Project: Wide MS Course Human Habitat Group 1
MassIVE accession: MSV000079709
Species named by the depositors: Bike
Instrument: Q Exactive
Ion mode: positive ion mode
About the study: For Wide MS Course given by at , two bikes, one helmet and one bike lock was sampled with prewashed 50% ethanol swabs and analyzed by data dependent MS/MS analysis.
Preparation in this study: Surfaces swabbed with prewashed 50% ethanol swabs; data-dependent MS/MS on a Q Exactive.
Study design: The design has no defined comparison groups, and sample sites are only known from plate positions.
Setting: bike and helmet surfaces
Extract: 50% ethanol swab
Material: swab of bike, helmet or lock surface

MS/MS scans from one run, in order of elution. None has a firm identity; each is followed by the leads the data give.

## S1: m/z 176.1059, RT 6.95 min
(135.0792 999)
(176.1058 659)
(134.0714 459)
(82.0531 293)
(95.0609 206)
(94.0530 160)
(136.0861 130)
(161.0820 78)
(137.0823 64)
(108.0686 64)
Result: Tentative composition C11H14NO+. This spectrum alone may not be enough to confirm it.

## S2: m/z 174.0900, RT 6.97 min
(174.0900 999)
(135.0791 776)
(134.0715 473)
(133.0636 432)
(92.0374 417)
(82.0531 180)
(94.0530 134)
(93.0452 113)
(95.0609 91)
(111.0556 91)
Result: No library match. No confident formula. Small ions: 95.0609 C5H7N2+.

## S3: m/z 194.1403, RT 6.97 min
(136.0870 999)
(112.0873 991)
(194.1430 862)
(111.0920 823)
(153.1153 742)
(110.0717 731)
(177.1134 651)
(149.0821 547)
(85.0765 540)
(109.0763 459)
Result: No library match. Candidate ion formulas, none certain: C9H16N5+ (score 0.83, explains 72%). If right, neutral C9H15N5, [M+H]+. If C9H16N5+: main product ions: 149.0821 C7H9N4+, 136.0870 C7H10N3+, 112.0873 C5H10N3+, 111.0920 C6H11N2+, 110.0717 C5H8N3+, 109.0763 C6H9N2+, 85.0765 C4H9N2+. Precursor loses NH3 to 177.1134, C2H7N to 149.0821.

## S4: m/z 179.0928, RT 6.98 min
(137.0821 999) (C6H9N4+ loss of C2H2O)
(138.1023 238)
(95.0608 236) (C5H7N2+ loss of C3H4N2O)
(136.0869 212) (C7H10N3+ loss of HNCO)
(179.0926 205) (precursor)
(110.0716 190) (C5H8N3+ loss of C3H3NO)
(112.0872 177) (C5H10N3+ loss of C3HNO)
(139.0976 138)
(97.0764 128) (C5H9N2+ loss of C3H2N2O)
(122.0714 109) (C6H8N3+ loss of C2H3NO)
Result: C8H11N4O+; most likely C8H10N4O as [M+H]+. No structure assigned. Estimated probability 0.83.

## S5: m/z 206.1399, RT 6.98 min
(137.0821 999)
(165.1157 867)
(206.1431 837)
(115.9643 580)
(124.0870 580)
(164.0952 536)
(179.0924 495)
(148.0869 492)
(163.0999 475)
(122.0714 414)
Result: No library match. No confident formula. Small ions: 148.0869 C8H10N3+, 124.0870 C6H10N3+, 122.0714 C6H8N3+.

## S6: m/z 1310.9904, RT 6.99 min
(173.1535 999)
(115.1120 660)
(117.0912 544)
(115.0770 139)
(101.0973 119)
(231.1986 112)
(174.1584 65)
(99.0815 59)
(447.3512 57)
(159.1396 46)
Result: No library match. No confident formula. Small ions: 117.0912 C6H13O2+, 115.1120 C7H15O+.

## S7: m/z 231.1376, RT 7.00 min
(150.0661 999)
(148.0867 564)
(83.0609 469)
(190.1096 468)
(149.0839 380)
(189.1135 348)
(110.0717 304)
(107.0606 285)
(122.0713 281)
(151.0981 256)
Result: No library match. No confident formula. Small ions: 83.0609 C4H7N2+.

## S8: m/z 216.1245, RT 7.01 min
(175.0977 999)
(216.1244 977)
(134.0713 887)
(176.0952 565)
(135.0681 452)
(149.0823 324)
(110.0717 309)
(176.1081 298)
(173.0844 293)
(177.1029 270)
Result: Tentative composition C11H14N5+. This spectrum alone may not be enough to confirm it.

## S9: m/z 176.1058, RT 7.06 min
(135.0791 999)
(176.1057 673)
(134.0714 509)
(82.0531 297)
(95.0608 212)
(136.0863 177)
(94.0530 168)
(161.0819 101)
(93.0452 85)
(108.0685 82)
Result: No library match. No confident formula. Small ions: 136.0863 C7H10N3+, 134.0714 C7H8N3+.

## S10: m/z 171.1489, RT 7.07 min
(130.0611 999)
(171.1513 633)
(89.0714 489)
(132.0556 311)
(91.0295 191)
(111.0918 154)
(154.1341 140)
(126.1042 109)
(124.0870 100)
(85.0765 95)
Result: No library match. No confident formula. Small ions: 111.0918 C6H11N2+, 89.0714 C3H9N2O+, 85.0765 C4H9N2+.

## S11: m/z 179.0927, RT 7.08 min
(137.0820 999) (C6H9N4+ loss of C2H2O)
(95.0608 276) (C5H7N2+ loss of C3H4N2O)
(138.1023 240)
(136.0869 234) (C7H10N3+ loss of HNCO)
(179.0928 218) (precursor)
(110.0715 181) (C5H8N3+ loss of C3H3NO)
(97.0764 157) (C5H9N2+ loss of C3H2N2O)
(112.0872 145) (C5H10N3+ loss of C3HNO)
(139.0977 135)
(122.0715 120) (C6H8N3+ loss of C2H3NO)
Result: C8H11N4O+; most likely C8H10N4O as [M+H]+. No structure assigned. Estimated probability 0.83.

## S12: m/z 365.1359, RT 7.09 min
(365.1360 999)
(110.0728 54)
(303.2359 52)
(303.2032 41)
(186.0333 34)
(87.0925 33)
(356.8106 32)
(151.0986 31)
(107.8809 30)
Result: Ion formula C20H22NaO5+; adduct and structure open. This ion alone may not settle the call.

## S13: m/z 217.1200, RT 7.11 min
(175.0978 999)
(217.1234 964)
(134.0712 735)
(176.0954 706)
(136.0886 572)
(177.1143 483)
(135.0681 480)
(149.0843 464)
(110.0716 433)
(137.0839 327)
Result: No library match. No confident formula. Small ions: 134.0712 C7H8N3+.

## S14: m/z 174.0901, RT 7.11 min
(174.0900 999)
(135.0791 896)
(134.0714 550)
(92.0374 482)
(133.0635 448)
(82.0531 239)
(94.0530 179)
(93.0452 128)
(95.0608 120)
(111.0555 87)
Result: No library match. No confident formula. Small ions: 134.0714 C7H8N3+.

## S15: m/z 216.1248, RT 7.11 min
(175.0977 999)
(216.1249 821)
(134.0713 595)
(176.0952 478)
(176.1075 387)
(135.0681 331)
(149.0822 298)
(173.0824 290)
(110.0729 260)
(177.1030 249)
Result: Tentative composition C11H14N5+. This spectrum alone may not be enough to confirm it.

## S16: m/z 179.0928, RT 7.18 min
(137.0821 999) (C6H9N4+ loss of C2H2O)
(138.1024 241)
(95.0608 231) (C5H7N2+ loss of C3H4N2O)
(179.0928 214) (precursor)
(136.0869 204) (C7H10N3+ loss of HNCO)
(110.0716 157) (C5H8N3+ loss of C3H3NO)
(112.0873 144) (C5H10N3+ loss of C3HNO)
(97.0765 132) (C5H9N2+ loss of C3H2N2O)
(122.0715 118) (C6H8N3+ loss of C2H3NO)
(139.0977 114)
Result: C8H11N4O+; most likely C8H10N4O as [M+H]+. No structure assigned. Estimated probability 0.83.

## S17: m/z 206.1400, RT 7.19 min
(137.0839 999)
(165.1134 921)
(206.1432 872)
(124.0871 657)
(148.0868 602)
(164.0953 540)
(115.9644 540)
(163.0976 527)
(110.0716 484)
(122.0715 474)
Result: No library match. No confident formula. Small ions: 148.0868 C8H10N3+, 124.0871 C6H10N3+, 122.0715 C6H8N3+.

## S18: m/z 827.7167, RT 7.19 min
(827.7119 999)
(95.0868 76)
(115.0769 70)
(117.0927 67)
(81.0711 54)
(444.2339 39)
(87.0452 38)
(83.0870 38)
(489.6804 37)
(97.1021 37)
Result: Tentative composition C53H95O6+. A better scan would help confirm this.

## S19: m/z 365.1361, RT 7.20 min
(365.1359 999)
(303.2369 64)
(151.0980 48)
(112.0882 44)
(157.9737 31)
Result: Tentative composition C20H22NaO5+. This ion alone may not settle the call.

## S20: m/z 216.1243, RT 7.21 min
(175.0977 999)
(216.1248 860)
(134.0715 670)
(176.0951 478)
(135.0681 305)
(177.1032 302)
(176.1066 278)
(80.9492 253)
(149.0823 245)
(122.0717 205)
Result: Tentative composition C11H14N5+. This spectrum alone may not be enough to confirm it.

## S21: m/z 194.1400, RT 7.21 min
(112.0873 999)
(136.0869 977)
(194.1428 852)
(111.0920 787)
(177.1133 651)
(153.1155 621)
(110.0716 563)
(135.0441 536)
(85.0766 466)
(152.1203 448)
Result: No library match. Candidate ion formulas, none certain: C9H16N5+ (score 0.83, explains 68%). If right, neutral C9H15N5, [M+H]+. If C9H16N5+: assigned ions: 136.0869 C7H10N3+, 112.0873 C5H10N3+, 111.0920 C6H11N2+, 110.0716 C5H8N3+, 85.0766 C4H9N2+. Precursor loses NH3 to 177.1133.

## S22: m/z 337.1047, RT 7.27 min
(337.1042 999) (precursor)
(83.0865 18) (C6H11+)
(97.1020 16) (C7H13+)
(109.1024 15)
(111.0810 14) (C7H11O+)
(149.1331 12)
(324.1816 11)
Result: Tentative composition C18H18NaO5+. A better scan would help confirm this. Estimated probability 0.73.

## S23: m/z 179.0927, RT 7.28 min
(137.0821 999) (C6H9N4+ loss of C2H2O)
(95.0608 264) (C5H7N2+ loss of C3H4N2O)
(138.1024 229)
(179.0928 209) (precursor)
(136.0869 186) (C7H10N3+ loss of HNCO)
(110.0716 163) (C5H8N3+ loss of C3H3NO)
(112.0872 131) (C5H10N3+ loss of C3HNO)
(139.0976 131)
(97.0764 130) (C5H9N2+ loss of C3H2N2O)
(111.0919 111) (C6H11N2+ loss of C2N2O)
Result: C8H11N4O+; most likely C8H10N4O as [M+H]+. No structure assigned. Estimated probability 0.83.

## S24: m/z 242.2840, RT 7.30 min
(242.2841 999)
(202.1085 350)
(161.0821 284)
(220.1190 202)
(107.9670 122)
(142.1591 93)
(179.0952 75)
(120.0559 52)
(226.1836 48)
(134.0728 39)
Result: Tentative composition C16H36N+.

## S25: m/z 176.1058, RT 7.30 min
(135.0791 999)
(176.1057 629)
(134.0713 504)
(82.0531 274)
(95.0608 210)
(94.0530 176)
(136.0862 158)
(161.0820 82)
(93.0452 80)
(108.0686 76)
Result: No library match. No confident formula. Small ions: 136.0862 C7H10N3+, 134.0713 C7H8N3+.

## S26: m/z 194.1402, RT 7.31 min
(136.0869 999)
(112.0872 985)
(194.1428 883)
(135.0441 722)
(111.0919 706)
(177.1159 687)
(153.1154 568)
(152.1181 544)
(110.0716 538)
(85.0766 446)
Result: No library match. No confident formula. Small ions: 152.1181 C8H14N3+, 136.0869 C7H10N3+, 111.0919 C6H11N2+, 85.0766 C4H9N2+.

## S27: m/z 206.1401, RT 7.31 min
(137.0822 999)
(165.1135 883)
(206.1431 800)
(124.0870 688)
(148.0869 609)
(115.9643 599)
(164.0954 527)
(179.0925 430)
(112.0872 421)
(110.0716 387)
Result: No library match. Candidate ion formulas, none certain: C10H16N5+ (score 0.57, explains 59%). If C10H16N5+: peaks explained: 165.1135 C8H13N4+, 148.0869 C8H10N3+, 137.0822 C6H9N4+, 124.0870 C6H10N3+, 112.0872 C5H10N3+, 110.0716 C5H8N3+.

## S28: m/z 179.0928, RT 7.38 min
(137.0821 999) (C6H9N4+ loss of C2H2O)
(95.0608 262) (C5H7N2+ loss of C3H4N2O)
(179.0929 231) (precursor)
(138.1024 204)
(136.0869 185) (C7H10N3+ loss of HNCO)
(110.0717 144) (C5H8N3+ loss of C3H3NO)
(112.0873 127) (C5H10N3+ loss of C3HNO)
(97.0764 119) (C5H9N2+ loss of C3H2N2O)
(122.0714 107) (C6H8N3+ loss of C2H3NO)
(139.0977 105)
Result: C8H11N4O+; most likely C8H10N4O as [M+H]+. No structure assigned. Estimated probability 0.83.

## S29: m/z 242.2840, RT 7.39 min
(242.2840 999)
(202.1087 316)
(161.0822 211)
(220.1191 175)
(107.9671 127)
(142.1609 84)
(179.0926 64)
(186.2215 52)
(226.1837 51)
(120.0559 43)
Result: Tentative composition C16H36N+.

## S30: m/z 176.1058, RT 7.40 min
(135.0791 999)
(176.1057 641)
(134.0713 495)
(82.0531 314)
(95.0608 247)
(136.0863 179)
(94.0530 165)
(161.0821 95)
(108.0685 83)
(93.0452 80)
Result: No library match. No confident formula. Small ions: 136.0863 C7H10N3+, 134.0713 C7H8N3+.

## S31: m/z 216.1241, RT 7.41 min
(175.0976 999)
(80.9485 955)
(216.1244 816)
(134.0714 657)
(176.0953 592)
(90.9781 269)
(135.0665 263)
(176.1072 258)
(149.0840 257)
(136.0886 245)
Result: Tentative composition C11H14N5+. This spectrum alone may not be enough to confirm it.

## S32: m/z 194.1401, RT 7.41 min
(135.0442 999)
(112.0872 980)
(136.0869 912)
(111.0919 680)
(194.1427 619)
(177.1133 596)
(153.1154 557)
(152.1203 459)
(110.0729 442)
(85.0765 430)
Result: Ion formula C9H16N5+; adduct and structure open.

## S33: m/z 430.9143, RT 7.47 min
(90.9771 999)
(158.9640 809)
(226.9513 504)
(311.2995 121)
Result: Likely salt cluster ion: C6H6O12Na7+. Estimated probability 0.84.

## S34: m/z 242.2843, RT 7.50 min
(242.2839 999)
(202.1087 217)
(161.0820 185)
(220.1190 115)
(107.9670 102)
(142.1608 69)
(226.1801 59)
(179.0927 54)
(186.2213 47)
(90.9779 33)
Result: Tentative composition C16H36N+.
